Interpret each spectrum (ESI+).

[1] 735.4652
[487.2671, 100] [C26H40NaO7+]
[647.3760, 96] [C34H56NaO10+ (loss of C5H12O)]
[463.2651, 54] [C24H40NaO7+]
[648.3801, 47]
[501.2842, 44] [C27H42NaO7+]
[575.3560, 38] [C31H52NaO8+ (loss of C8H16O3)]
[488.2667, 35]
[613.3706, 34]
[447.2378, 33] [C23H36NaO7+]
[335.2170, 27]
Result: Tentative composition C39H68NaO11+. Observed at 7.3 min.

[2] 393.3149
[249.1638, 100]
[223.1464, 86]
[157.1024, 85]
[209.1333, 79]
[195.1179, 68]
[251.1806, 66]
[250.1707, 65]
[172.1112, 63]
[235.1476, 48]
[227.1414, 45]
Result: Tentative composition C28H41O+. Observed at 7.3 min.

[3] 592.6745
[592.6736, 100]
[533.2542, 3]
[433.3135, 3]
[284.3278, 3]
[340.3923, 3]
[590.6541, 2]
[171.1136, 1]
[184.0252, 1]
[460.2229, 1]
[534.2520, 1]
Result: Tentative composition C41H86N+. A better scan would help confirm this. Observed at 7.6 min.

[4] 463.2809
[463.2823, 100] [precursor]
[355.2240, 48] [C21H32NaO3+ (loss of C7H8O)]
[356.2290, 8]
[357.2256, 4]
[107.0834, 2]
[95.0848, 2] [C7H11+]
[223.1514, 2]
[461.3254, 2]
[163.1079, 2]
[201.1642, 2]
Result: Ion C28H40NaO4+, likely [M+Na]+ of C28H40O4; structure open. Observed at 7.8 min.
Structure candidates for C28H40O4 [M+Na]+, most likely first: Jiangxienone, CC(C)C(C)C=CC(C)C1CCC2C(=CC(=O)OC3(C)CCC=CC3=O)C(=O)CCC21C, p=0.48; other, p=0.52

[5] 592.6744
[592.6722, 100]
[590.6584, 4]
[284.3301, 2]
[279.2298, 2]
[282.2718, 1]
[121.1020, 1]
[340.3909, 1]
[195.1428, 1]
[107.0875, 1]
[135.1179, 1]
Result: By mass alone: 135.1179 C10H15+, 121.1020 C9H13+. Observed at 7.8 min.

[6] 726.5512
[274.2542, 100] [C19H32N+]
[275.2359, 70] [C19H31O+]
[257.2274, 63] [C19H29+]
[245.2267, 56] [C18H29+]
[292.2637, 44] [C19H34NO+]
[145.1025, 23]
[272.2603, 23] [C16H34NO2+]
[546.4878, 21] [C35H64NO3+ (loss of C6H12O6)]
[109.1040, 19]
[528.4845, 19]
Result: Ion C41H76NO9+, likely [M+H]+ of C41H75NO9; structure open. Class: Sphingolipids. Observed at 7.9 min.

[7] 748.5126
[573.4885, 100] [C37H65O4+ (loss of C2H10NO6P)]
[574.4943, 39]
[180.1388, 38] [C11H18NO+]
[313.2723, 23]
[352.1562, 19] [C21H22NO4+]
[317.2466, 16] [C21H33O2+]
[239.2371, 16] [C16H31O+]
[467.3768, 16]
[278.1148, 15] [C11H21NO5P+]
[575.4930, 11]
Result: Tentative composition C39H75NO10P+. Observed at 8.2 min.

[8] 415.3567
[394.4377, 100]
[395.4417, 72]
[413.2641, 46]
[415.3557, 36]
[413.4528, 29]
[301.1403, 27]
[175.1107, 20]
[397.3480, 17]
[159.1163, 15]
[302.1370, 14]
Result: Ion C28H47O2+, likely [M+H]+ of C28H46O2; structure open. Much of the strong signal is not assigned to this ion. Observed at 8.4 min.

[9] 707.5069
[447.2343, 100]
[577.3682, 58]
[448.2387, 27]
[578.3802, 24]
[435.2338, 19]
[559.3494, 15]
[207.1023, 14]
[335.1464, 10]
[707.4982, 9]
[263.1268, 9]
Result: No annotation. Observed at 8.5 min.

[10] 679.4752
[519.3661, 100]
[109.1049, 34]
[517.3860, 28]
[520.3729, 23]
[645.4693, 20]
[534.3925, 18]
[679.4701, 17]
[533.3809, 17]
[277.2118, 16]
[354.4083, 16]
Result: Not annotated. Observed at 8.5 min.

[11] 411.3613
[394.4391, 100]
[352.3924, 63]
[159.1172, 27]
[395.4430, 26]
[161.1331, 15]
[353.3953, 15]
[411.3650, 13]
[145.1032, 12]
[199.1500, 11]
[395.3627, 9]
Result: Tentative composition C29H47O+. Another ion of the same compound would help confirm this. Much of the strong signal is not assigned to this ion. Observed at 8.6 min.

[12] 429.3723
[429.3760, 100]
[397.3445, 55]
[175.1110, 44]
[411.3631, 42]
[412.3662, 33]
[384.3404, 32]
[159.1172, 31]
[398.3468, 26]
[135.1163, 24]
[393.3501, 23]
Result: Ion C29H49O2+, likely [M+H]+ of C29H48O2; structure open. Observed at 8.6 min.

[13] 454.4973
[300.3254, 100] [C19H42NO+ (loss of C11H22)]
[301.3283, 19]
[452.5208, 16]
[282.3157, 7] [C19H40N+ (loss of C11H24O)]
[283.3215, 3]
[302.3305, 2]
[187.0360, 1]
[301.2765, 1]
Result: Tentative composition C30H64NO+. Observed at 8.9 min.

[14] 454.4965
[300.3257, 100] [C19H42NO+ (loss of C11H22)]
[301.3268, 20]
[452.5173, 16]
[282.3137, 8]
[109.1042, 2]
[302.3304, 2]
[200.2326, 1]
[173.1214, 1]
[382.4160, 1]
Result: Tentative composition C30H64NO+. Observed at 8.9 min.

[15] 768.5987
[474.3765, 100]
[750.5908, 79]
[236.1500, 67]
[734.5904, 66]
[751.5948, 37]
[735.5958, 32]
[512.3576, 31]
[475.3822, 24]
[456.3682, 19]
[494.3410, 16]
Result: Precursor loses H2O to 750.5908. Observed at 8.9 min.

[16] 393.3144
[268.1824, 100] [C19H24O+•]
[393.3163, 40] [precursor]
[269.1858, 21]
[253.1588, 16] [C18H21O+ (loss of C10H20)]
[224.1565, 8]
[267.1729, 8]
[183.1170, 7] [C14H15+]
[241.1588, 6] [C17H21O+ (loss of C11H20)]
[213.1286, 5] [C15H17O+ (loss of C13H24)]
[173.0960, 4] [C12H13O+]
Result: Tentative composition C28H41O+. The call may need more than this one scan. Observed at 9.0 min.
Structure candidates for C28H40O [M+H]+, most likely first: Ergosta-4,6,8(14),22-tetraen-3-one, CC(C)C(C)C=CC(C)C1CCC2=C3C=CC4=CC(=O)CCC4(C)C3CCC21C, p=0.18; other, p=0.82

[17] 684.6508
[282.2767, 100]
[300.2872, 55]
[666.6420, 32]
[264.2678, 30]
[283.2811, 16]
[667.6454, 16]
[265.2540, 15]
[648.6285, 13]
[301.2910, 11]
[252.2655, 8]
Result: Precursor loses H2O to 666.6420. Observed at 9.1 min.

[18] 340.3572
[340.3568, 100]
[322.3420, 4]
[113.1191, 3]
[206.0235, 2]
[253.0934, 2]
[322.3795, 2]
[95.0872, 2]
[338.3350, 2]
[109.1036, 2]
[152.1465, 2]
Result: The ion is C22H46NO+. A better scan would help confirm this. Observed at 9.3 min.

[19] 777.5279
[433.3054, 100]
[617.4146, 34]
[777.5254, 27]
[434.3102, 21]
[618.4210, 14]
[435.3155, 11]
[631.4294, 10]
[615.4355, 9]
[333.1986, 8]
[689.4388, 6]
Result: Tentative composition C43H78KO9+. Another ion of the same compound would help confirm this. Observed at 9.3 min.

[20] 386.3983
[300.3256, 100] [C19H42NO+ (loss of C5H10O)]
[284.3308, 93] [C19H42N+ (loss of C5H10O2)]
[282.3147, 68] [C19H40N+ (loss of C5H12O2)]
[285.3318, 21]
[301.3278, 20]
[283.3165, 19]
[368.3890, 19] [C24H50NO+ (loss of H2O)]
[369.3951, 5]
[296.3303, 5] [C20H42N+ (loss of C4H10O2)]
[383.4369, 2]
Result: Ion C24H52NO2+, likely [M+H]+ of C24H51NO2; structure open. Observed at 9.3 min.

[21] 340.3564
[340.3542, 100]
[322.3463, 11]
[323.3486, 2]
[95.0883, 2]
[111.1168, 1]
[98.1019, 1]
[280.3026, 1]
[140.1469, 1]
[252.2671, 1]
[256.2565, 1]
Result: Precursor loses H2O to 322.3463. Ranked ion formulas (unconfirmed): C22H46NO+ (33% of fragment height). Top candidate: [M+H]+ of C22H45NO. Under C22H46NO+: assigned ions: 322.3463 C22H44N+, 111.1168 C8H15+. Observed at 9.4 min.

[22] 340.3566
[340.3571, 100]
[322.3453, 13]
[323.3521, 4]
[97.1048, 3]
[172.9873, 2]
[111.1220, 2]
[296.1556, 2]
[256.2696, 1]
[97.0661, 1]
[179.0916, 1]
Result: The ion is C22H46NO+. A better scan would help confirm this. Observed at 9.4 min.

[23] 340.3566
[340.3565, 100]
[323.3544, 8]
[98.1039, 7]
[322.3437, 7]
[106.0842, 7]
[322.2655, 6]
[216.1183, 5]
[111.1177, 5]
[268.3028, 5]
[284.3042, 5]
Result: Tentative composition C22H46NO+. Observed at 9.4 min.

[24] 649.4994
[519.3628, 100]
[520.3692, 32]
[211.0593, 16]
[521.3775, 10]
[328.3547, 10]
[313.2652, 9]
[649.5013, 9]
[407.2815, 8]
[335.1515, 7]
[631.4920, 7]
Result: Tentative composition C37H70NaO7+. A better scan would help confirm this. Observed at 9.4 min.

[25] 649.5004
[519.3651, 100] [C29H52NaO6+ (loss of C8H18O)]
[520.3681, 33]
[263.1259, 8] [C13H20NaO4+]
[207.0976, 6]
[313.2764, 6]
[521.3755, 5]
[649.4981, 5] [precursor]
[631.4858, 4]
[519.2988, 3]
[335.1465, 3]
Result: Tentative composition C37H70NaO7+. A better scan would help confirm this. Observed at 9.4 min.

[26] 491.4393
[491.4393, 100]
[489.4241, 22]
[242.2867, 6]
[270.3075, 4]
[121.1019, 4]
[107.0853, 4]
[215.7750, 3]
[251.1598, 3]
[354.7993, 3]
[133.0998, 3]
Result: By mass alone: 121.1019 C9H13+, 107.0853 C8H11+. Observed at 9.6 min.

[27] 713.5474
[433.3097, 100]
[713.5555, 38] [precursor]
[434.3100, 21]
[695.5375, 6] [C46H72NaO3+ (loss of H2O)]
[435.3176, 5]
[474.3841, 3]
[187.1066, 3]
[142.0620, 3]
[403.2831, 3]
[251.1867, 3]
Result: Tentative composition C46H74NaO4+. Class: Steroids and steroid derivatives. Observed at 9.8 min.
Structure candidates for C46H74O4 [M+Na]+, most likely first: CCCCCC=CCC=CCCCCCCCC(=O)OC1CCC2(C)C3CCC4(C)C(C(C)C=CC(C)C(C)C)CCC4C34C=CC2(C1)OO4, p=0.30; Erinarol B, CCCCCC=CCC=CCCCCCCCC(=O)OC1C2=C3CCC(C(C)C=CC(C)C(C)C)C3(C)CCC2C2(C)CCC(O)CC23OC13, p=0.06; CCCCCC=CCC=CCCCCCCCC(=O)OC1CCC2(C)C3CCC4(C)C(CCC4C(C)C=CC(C)C(C)C)C3=CC(=O)C2(O)C1 (in silico), p=0.03; other, p=0.61

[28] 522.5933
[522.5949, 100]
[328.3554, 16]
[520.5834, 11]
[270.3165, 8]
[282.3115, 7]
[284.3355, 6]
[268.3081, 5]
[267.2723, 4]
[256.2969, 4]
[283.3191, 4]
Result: Tentative composition C36H76N+. A better scan would help confirm this. Observed at 9.9 min.

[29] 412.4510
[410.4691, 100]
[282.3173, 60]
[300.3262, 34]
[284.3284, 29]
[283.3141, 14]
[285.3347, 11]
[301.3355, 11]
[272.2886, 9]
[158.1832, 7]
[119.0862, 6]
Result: Tentative composition C27H58NO+. A better scan would help confirm this. Observed at 9.9 min.

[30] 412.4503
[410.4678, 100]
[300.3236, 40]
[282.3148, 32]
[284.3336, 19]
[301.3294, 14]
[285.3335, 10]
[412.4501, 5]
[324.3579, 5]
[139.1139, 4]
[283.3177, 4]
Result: Tentative composition C27H58NO+. A better scan would help confirm this. Much of the strong signal is not assigned to this ion. Observed at 10.0 min.

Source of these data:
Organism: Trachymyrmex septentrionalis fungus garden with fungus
Acquired on: maXis
Sample metadata: extract: dichloromethane-methanol 2:1; method: C18 reverse phase, ESI positive, maXis Q-TOF; strain: JKS1884; material: fungus garden
Dataset: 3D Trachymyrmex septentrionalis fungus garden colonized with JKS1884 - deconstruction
